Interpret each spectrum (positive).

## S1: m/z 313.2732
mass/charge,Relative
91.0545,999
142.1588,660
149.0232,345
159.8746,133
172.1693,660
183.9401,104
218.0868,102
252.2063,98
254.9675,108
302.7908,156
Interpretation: Unassigned. The spectrum may be mixed. Eluted at 1485 s. Energy setting: 30.

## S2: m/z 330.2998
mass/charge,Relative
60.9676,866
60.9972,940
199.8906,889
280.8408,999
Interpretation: Best ion formula, uncertain: C19H40NO3+. Much of the strong signal is not assigned to this ion. Eluted at 1486 s. Energy setting: 30.

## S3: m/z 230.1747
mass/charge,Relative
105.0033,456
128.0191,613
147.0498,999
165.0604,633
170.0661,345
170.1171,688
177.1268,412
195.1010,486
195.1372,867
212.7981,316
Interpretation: Best ion formula, uncertain: C12H24NO3+. The call may need more than this one scan. Much of the strong signal is not assigned to this ion. The spectrum may be mixed. Eluted at 1486 s. Energy setting: 30.

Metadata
Instrument: Thermo Q Exactive HF-X Orbitrap
Study design: Hep3B liver cells expressing wild type or I148M mutant PNPLA3 were grown with or without oleic acid to study effects on the cellular lipidome. The design crosses genotype with oleic acid supplementation, with three biological replicates and technical injections each.
Run type: pooled QC
Method: data-dependent MS2, positive mode
Run details: chromatography: Reversed phase; Thermo Accucore C30 (150 x 2.1mm,2.6um); material: Hep3B Cells
Data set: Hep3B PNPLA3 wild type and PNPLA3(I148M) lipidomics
